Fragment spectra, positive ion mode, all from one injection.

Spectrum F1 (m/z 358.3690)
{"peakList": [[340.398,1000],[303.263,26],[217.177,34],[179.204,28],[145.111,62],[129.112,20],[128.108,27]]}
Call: Ion formula probably C22H48NO2+. Much of the strong signal is not assigned to this ion. Eluted at 1484 s.

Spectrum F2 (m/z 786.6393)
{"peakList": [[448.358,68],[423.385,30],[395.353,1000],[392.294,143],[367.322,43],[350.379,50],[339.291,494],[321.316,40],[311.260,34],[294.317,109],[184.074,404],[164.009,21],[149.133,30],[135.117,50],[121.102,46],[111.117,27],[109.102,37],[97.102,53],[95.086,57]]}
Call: Tentatively the lipid PE O-40:2 (C45H88NO7P, [M+H]+). Confidence 0.62. Eluted at 1501 s.

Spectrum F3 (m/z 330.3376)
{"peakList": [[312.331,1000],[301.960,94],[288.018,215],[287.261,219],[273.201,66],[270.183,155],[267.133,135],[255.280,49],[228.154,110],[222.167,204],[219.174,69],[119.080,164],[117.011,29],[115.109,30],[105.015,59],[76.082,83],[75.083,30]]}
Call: Ion formula probably C20H44NO2+. Much of the strong signal is not assigned to this ion. Eluted at 1497 s.

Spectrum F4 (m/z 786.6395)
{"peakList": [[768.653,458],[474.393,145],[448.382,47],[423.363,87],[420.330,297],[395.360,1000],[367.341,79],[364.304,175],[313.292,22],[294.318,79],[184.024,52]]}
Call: Ion formula C45H89NO7P+; adduct and structure open. A better scan would help confirm this. Much of the strong signal is not assigned to this ion. Eluted at 1493 s.

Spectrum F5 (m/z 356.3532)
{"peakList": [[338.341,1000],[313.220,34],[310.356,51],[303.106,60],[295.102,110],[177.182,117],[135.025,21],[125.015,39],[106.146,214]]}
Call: Ion formula probably C22H46NO2+. Eluted at 1478 s.

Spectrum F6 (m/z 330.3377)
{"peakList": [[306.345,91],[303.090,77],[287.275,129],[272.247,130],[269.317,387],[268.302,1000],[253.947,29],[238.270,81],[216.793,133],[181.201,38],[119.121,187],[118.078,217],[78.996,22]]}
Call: Ion formula C20H44NO2+; adduct and structure open. Eluted at 1480 s.

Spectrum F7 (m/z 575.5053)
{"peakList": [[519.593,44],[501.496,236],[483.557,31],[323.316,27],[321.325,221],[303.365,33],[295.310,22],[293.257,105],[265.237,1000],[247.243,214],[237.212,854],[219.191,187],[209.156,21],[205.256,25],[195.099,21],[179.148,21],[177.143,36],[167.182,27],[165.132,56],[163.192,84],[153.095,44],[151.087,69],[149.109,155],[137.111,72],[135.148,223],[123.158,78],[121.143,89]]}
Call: Ion formula probably C37H67O4+. A better scan would help confirm this. Much of the strong signal is not assigned to this ion. Eluted at 1503 s.

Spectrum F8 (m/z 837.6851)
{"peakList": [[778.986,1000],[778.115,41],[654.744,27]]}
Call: Ion formula C47H95N2NaO6P+; adduct and structure open. A better scan would help confirm this. Eluted at 1473 s.

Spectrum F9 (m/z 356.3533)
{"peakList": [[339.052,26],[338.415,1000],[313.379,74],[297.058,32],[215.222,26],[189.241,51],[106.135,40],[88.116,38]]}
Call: Ion formula C22H46NO2+; adduct and structure open. Much of the strong signal is not assigned to this ion. Eluted at 1497 s.

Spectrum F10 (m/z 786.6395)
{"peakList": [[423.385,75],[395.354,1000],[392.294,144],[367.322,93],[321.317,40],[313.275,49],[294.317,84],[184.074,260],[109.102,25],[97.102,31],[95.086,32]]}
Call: Tentatively the lipid PE O-40:2 (C45H88NO7P, [M+H]+). Confidence 0.55. Eluted at 1492 s.

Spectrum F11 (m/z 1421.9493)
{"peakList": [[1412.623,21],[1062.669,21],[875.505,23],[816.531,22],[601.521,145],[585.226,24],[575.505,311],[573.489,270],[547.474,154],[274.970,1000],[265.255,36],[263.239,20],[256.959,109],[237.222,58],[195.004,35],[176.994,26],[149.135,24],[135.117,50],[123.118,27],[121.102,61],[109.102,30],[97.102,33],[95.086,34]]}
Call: Tentatively the lipid CL 68:5 (C77H140O17P2, [M+Na]+). Another ion of the same compound would help confirm this. Confidence 0.60. Eluted at 1483 s.

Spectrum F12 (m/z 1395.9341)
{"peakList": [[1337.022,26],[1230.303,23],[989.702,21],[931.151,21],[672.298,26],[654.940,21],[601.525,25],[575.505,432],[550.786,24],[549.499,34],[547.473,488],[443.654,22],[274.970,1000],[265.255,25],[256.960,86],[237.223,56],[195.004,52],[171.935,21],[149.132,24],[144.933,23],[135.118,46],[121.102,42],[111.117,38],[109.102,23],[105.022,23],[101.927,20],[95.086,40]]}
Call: C75H138NaO17P2+; most likely C75H138O17P2 as [M+Na]+. No structure assigned. Likely class: Glycerophospholipids. Confidence 0.80. Eluted at 1482 s.

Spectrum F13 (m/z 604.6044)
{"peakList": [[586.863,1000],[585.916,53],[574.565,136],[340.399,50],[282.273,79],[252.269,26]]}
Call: Ion formula C40H78NO2+; adduct and structure open. A better scan would help confirm this. Much of the strong signal is not assigned to this ion. Eluted at 1477 s.

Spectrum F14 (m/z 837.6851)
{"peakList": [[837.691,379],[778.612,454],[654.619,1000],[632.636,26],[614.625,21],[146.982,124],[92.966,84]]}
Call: Likely the lipid SM 42:1;O2 (C47H95N2O6P, [M+Na]+). Confidence 0.82. Eluted at 1472 s.

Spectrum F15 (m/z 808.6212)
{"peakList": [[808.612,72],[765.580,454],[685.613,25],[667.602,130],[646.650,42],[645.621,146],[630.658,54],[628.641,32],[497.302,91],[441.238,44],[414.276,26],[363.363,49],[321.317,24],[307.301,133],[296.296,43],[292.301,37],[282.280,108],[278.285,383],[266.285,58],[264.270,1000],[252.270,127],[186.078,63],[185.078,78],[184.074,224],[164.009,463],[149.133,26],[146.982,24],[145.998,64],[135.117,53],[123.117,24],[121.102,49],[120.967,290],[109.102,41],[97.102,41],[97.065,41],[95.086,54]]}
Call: Ion formula probably C47H87NO7P+. A better scan would help confirm this. Confidence 0.73. Eluted at 1500 s.

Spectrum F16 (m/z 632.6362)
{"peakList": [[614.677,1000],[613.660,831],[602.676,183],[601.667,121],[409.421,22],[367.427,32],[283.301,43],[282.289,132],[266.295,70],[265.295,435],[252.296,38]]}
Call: Ion formula probably C42H82NO2+. A better scan would help confirm this. Much of the strong signal is not assigned to this ion. Eluted at 1475 s.

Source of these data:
Sample origin: Homo sapiens
Mass spectrometer: LTQ Orbitrap Velos
Preparation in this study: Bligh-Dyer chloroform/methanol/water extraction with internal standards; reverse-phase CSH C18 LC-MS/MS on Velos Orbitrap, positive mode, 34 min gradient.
This injection: material: cells; treatment: GFP plasmid; strain: HEK293T; time: 48 h
Data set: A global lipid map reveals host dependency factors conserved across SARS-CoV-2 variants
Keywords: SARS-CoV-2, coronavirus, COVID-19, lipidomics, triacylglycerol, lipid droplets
